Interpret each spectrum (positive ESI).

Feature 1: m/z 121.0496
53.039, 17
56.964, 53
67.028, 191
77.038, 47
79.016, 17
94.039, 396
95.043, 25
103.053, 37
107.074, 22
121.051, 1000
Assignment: Likely formula C5H4N4 ([M+H]+, ion C5H5N4+). A better scan would help confirm this. Elutes at 10.7 min.
Peaks: 67.028: C3H3N2+ loss of C2H2N2 | 94.039: C4H4N3+ loss of HCN | 121.051: C5H5N4+ precursor
Possible structures for C5H4N4 [M+H]+ (probability): Purine, c1ncc2nc[nH]c2n1, p=0.40 | 2-(1H-azirin-2-yl)-1,3,5-triazine, C1=C(c2ncncn2)N1, p=0.04 | other, p=0.56

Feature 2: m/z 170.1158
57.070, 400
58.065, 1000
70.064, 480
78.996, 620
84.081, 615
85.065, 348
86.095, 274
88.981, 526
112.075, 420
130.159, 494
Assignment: Likely formula C9H15NO2 ([M+H]+, ion C9H16NO2+). Elutes at 10.7 min.
Peaks: 57.070: C4H9+ | 58.065: C3H8N+ | 70.064: C4H8N+ | 84.081: C5H10N+ loss of C4H6O2 | 85.065: C5H9O+ loss of C4H7NO | 112.075: C6H10NO+ loss of C3H6O

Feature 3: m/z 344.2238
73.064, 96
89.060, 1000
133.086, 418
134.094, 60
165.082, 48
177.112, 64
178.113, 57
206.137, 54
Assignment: [M+NH4]+ of C14H30O8, probably heptaethylene glycol, OCCOCCOCCOCCOCCOCCOCCO. Class: Organooxygen compounds. A better scan would help confirm this. Elutes at 10.2 min.
Peaks: 73.064: C4H9O+ | 89.060: C4H9O2+ (*CCOCCO) | 133.086: C6H13O3+ (*CCOCCOCCO) | 177.112: C8H17O4+ (*CCOCCOCCOCCO)
Possible structures for C14H30O8 [M+NH4]+ (probability): heptaethylene glycol, OCCOCCOCCOCCOCCOCCOCCO, p=0.87 | other, p=0.13

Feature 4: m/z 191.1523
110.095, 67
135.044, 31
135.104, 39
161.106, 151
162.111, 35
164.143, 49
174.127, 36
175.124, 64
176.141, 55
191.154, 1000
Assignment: Tentative composition C12H19N2+. The call may need more than this one scan. Elutes at 9.6 min.
Peaks: 135.104: C9H13N+• | 161.106: C10H13N2+ loss of C2H6 | 164.143: C11H18N+ loss of HCN | 191.154: C12H19N2+ precursor

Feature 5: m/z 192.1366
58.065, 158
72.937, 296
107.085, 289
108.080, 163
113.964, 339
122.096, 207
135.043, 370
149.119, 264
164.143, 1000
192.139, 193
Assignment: Likely formula C12H17NO ([M+H]+, ion C12H18NO+). Elutes at 10.7 min.
Peaks: 58.065: C3H8N+ | 107.085: C8H11+ loss of C4H7NO | 108.080: C7H10N+ loss of C5H8O | 122.096: C8H12N+ loss of C4H6O | 149.119: C10H15N+• | 164.143: C11H18N+ loss of CO | 192.139: C12H18NO+ precursor

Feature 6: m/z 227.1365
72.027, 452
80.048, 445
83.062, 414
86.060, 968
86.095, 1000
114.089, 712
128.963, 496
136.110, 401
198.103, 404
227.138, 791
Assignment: Ion formula C11H19N2O3+; adduct and structure open. A better scan would help confirm this. Some main peaks are unassigned, so the spectrum may be mixed. Elutes at 10.8 min.

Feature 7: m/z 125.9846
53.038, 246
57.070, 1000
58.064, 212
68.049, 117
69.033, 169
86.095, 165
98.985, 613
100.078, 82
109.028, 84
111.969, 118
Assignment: No annotation. Elutes at 10.4 min.

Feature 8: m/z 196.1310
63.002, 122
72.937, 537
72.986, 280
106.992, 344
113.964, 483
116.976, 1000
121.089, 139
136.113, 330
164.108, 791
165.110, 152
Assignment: Neutral losses: CH4O to 164.108. Elutes at 9.4 min.

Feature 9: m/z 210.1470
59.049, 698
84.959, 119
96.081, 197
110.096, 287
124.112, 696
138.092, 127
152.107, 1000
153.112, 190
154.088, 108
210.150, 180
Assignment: Tentative composition C12H20NO2+. The call may need more than this one scan. Elutes at 9.7 min.
Peaks: 59.049: C3H7O+ | 96.081: C6H10N+ | 110.096: C7H12N+ | 124.112: C8H14N+ loss of C4H6O2 | 138.092: C8H12NO+ loss of C4H8O | 152.107: C9H14NO+ loss of C3H6O | 210.150: C12H20NO2+ precursor

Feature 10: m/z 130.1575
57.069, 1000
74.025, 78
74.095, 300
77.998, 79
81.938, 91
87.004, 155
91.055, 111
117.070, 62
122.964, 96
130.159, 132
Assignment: Tentative composition C8H20N+. Elutes at 10.4 min.
Peaks: 57.069: C4H9+ loss of C4H11N | 130.159: C8H20N+ precursor

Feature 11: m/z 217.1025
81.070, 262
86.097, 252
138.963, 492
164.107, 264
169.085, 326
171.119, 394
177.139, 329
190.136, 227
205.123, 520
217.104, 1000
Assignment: Low-mass fragments fit 81.070 C6H9+. Elutes at 9.3 min.

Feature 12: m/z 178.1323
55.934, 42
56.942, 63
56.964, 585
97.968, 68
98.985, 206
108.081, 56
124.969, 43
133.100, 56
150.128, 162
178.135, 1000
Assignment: Low-mass fragments fit 150.128 C10H16N+. Elutes at 9.4 min.

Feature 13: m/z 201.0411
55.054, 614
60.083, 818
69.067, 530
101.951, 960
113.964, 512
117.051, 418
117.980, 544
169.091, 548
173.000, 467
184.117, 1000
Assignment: Low-mass fragments fit 55.054 C4H7+. Elutes at 9.4 min.

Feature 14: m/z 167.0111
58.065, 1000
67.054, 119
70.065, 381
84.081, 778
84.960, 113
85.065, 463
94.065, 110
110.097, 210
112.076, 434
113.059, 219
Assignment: Unassigned. Elutes at 10.7 min.

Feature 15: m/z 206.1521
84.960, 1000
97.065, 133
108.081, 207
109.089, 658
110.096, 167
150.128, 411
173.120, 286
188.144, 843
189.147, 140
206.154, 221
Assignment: Likely formula C13H19NO ([M+H]+, ion C13H20NO+). Elutes at 10.5 min.
Peaks: 97.065: C6H9O+ | 108.081: C7H10N+ loss of C6H10O | 110.096: C7H12N+ loss of C6H8O | 150.128: C10H16N+ loss of C3H4O | 173.120: C12H15N+• | 188.144: C13H18N+ loss of H2O | 206.154: C13H20NO+ precursor

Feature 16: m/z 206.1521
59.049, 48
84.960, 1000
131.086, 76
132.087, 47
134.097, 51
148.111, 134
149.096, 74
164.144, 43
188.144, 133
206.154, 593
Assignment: Likely formula C13H19NO ([M+H]+, ion C13H20NO+). Some main peaks are unassigned, so the spectrum may be mixed. Elutes at 10.1 min.

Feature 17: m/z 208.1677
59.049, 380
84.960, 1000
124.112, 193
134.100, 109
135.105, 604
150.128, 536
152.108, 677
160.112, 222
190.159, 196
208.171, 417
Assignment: Likely formula C13H21NO ([M+H]+, ion C13H22NO+). Elutes at 9.9 min.
Peaks: 59.049: C3H7O+ | 124.112: C8H14N+ loss of C5H8O | 135.105: C9H13N+• | 150.128: C10H16N+ loss of C3H6O | 152.108: C9H14NO+ loss of C4H8 | 160.112: C11H14N+ loss of C2H8O | 190.159: C13H20N+ loss of H2O | 208.171: C13H22NO+ precursor

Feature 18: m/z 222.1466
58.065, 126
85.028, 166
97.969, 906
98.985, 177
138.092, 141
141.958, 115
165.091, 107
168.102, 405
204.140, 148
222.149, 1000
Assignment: Ion formula C13H20NO2+; adduct and structure open. Elutes at 9.9 min.

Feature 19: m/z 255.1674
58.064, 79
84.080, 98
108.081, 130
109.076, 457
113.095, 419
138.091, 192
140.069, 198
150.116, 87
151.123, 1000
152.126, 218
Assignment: Low-mass fragments fit 84.080 C5H10N+, 58.064 C3H8N+. Elutes at 10.3 min.

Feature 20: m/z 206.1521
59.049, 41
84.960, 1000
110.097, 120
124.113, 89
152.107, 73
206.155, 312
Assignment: Ion formula C13H20NO+; adduct and structure open. Another ion of the same compound would help confirm this. Some main peaks are unassigned, so the spectrum may be mixed. Elutes at 9.6 min.

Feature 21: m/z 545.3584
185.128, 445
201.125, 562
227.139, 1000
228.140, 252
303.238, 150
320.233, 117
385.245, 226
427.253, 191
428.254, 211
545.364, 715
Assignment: Tentatively CC(=O)N(O)CCCCCNC(=O)CCC(=O)NCCCCCNC(=O)CCC(=O)N(O)CCCCCN or a related isomer (C25H48N6O7, [M+H]+). Class: Fatty Acyls. Elutes at 9.8 min.
Peaks: 185.128: C9H17N2O2+ | 227.139: C11H19N2O3+ | 303.238: C14H31N4O3+ | 320.233: C18H30N3O2+ | 385.245: C18H33N4O5+ | 427.253: C20H35N4O6+ | 545.364: C25H49N6O7+ precursor
Possible structures for C25H48N6O7 [M+H]+ (probability): CC(=O)N(O)CCCCCNC(=O)CCC(=O)N(O)CCCCCNC(=O)CCC(=O)NCCCCCN, p=0.15 | CC(=O)NCCCCCNC(=O)CCC(=O)N(O)CCCCCNC(=O)CCC(=O)N(O)CCCCCN, p=0.08 | CC(=O)N(O)CCCCCNC(=O)CCC(=O)NCCCCCNC(=O)CCC(=O)N(O)CCCCCN, p=0.05 | other, p=0.72

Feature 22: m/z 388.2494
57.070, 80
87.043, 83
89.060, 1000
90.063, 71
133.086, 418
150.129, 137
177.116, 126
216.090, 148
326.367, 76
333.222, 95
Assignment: [M+NH4]+ of C16H34O9, probably Octaethylene glycol, OCCOCCOCCOCCOCCOCCOCCOCCO. Elutes at 10.7 min.
Peaks: 57.070: C4H9+ | 89.060: C4H9O2+ (*CCOCCO) | 133.086: C6H13O3+ (*CCOCCOCCO)
Possible structures for C16H34O9 [M+NH4]+ (probability): Octaethylene glycol, OCCOCCOCCOCCOCCOCCOCCOCCO, p=0.83 | other, p=0.17

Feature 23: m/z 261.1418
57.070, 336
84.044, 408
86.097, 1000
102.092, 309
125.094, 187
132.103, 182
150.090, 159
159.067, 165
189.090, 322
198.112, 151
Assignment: Neutral losses: C5H7NO3 to 132.103. Low-mass fragments fit 132.103 C6H14NO2+, 102.092 C5H12NO+, 86.097 C5H12N+, 57.070 C4H9+. Commonly read as 86.097 (leucine or isoleucine immonium), though other structures fit. Formula candidates: C11H21N2O5+ (score 0.19, explains 61%). Elutes at 9.5 min.

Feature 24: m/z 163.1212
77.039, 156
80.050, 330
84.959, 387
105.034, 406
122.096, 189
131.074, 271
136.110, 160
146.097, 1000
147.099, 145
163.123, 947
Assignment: Likely formula C10H14N2 ([M+H]+, ion C10H15N2+). Elutes at 9.4 min.
Peaks: 77.039: C6H5+ loss of C4H10N2 | 80.050: C5H6N+ loss of C5H9N | 122.096: C8H12N+ loss of C2H3N | 131.074: C9H9N+• | 146.097: C10H12N+ loss of NH3 | 163.123: C10H15N2+ precursor

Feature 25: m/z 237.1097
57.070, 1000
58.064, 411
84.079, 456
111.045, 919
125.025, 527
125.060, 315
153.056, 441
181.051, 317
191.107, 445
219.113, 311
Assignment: Neutral losses: CH2O2 to 191.107. Low-mass fragments fit 57.070 C4H9+. Elutes at 9.4 min.

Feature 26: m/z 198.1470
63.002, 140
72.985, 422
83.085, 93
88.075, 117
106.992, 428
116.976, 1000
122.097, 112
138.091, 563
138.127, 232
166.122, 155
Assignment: Ion formula C11H20NO2+; adduct and structure open. A better scan would help confirm this. Some main peaks are unassigned, so the spectrum may be mixed. Elutes at 10.0 min.

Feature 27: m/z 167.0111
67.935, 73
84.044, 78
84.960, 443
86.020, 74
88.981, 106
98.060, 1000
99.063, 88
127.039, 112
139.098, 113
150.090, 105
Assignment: Likely inorganic or metal-containing ion. A better scan would help confirm this. Elutes at 9.8 min.

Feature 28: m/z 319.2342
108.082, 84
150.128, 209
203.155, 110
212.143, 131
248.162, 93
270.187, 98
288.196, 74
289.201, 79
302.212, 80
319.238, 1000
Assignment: Neutral losses: CH5N to 288.196. Formula candidates: C19H31N2O2+ (score 0.65, explains 50%). If right, neutral C19H30N2O2, [M+H]+. Under C19H31N2O2+: fragments: 302.212 C19H28NO2+, 288.196 C18H26NO2+, 203.155 C13H19N2+, 150.128 C10H16N+. Elutes at 10.5 min.

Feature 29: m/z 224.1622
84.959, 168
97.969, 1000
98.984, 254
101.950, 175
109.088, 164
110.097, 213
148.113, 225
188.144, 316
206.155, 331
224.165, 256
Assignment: Likely formula C13H21NO2 ([M+H]+, ion C13H22NO2+). Elutes at 9.5 min.

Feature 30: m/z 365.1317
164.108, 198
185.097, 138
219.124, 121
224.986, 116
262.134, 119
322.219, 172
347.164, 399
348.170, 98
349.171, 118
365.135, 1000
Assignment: Low-mass fragments fit 164.108 C10H14NO+. Elutes at 9.8 min.

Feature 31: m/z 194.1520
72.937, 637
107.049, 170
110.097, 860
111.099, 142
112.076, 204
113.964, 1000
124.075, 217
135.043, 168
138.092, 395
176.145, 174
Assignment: Likely formula C12H19NO ([M+H]+, ion C12H20NO+). Elutes at 10.5 min.

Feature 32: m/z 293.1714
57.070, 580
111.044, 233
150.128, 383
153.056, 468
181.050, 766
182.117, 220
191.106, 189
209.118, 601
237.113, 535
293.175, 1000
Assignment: Low-mass fragments fit 111.044 C6H7O2+, 57.070 C4H9+. Elutes at 10.3 min.

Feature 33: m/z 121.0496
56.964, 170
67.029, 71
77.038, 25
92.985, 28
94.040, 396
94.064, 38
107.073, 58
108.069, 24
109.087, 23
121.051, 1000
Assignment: Tentatively Purine, c1ncc2nc[nH]c2n1 (C5H4N4, [M+H]+). A better scan would help confirm this. Elutes at 10.0 min.
Peaks: 67.029: C3H3N2+ loss of C2H2N2 | 94.040: C4H4N3+ loss of HCN | 121.051: C5H5N4+ precursor
Possible structures for C5H4N4 [M+H]+ (probability): Purine, c1ncc2nc[nH]c2n1, p=0.67 | 2-(1H-azirin-2-yl)-1,3,5-triazine, C1=C(c2ncncn2)N1, p=0.05 | 1H-pyrrolo[2,3-d]imidazol-5-imine, N=C1C=c2[nH]cnc2=N1, p=0.05 | 2,4,7,8-tetrazabicyclo[4.2.1]nona-1(8),2,4,6(9)-tetraene, C1=NC=Nc2cc1[nH]n2, p=0.03 | other, p=0.20

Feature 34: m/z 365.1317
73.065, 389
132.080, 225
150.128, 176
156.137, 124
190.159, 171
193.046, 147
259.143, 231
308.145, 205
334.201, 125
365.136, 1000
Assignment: Low-mass fragments fit 150.128 C10H16N+. Elutes at 10.8 min.

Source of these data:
Organism or sample type: Streptomyces sp.
Sample metadata: strain: CBMAI 2043; medium: GYM; material: mycelium
Title: Endophytic Streptomyces sp. CBMAI 2043
MassIVE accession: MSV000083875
